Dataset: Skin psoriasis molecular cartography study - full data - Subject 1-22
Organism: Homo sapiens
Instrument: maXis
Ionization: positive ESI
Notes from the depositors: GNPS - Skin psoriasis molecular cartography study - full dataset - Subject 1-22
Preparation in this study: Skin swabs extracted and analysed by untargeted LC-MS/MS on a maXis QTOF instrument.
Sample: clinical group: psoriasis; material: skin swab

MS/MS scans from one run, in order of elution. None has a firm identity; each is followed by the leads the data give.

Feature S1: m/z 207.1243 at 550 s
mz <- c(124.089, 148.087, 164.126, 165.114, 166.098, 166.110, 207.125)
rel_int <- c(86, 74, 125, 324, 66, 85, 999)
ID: Ion C10H15N4O+, likely [M+H]+ of C10H14N4O; structure open.
Peaks: 148.087 C8H10N3+ loss of C2H5NO; 165.114 C8H13N4+ loss of C2H2O; 166.098 C8H12N3O+ loss of C2H3N; 166.110 C9H14N2O+•; 207.125 C10H15N4O+ (precursor)

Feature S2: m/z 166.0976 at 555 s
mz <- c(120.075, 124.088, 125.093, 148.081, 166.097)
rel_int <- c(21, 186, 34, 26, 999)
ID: Tentative composition C8H12N3O+.
Peaks: 124.088 C6H10N3+ loss of C2H2O; 166.097 C8H12N3O+ (precursor)

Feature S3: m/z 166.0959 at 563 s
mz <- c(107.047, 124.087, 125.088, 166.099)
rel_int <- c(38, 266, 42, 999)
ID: Ion C8H12N3O+, likely [M+H]+ of C8H11N3O; structure open.
Peaks: 107.047 C5H5N3+•; 124.087 C6H10N3+ loss of C2H2O; 166.099 C8H12N3O+ (precursor)
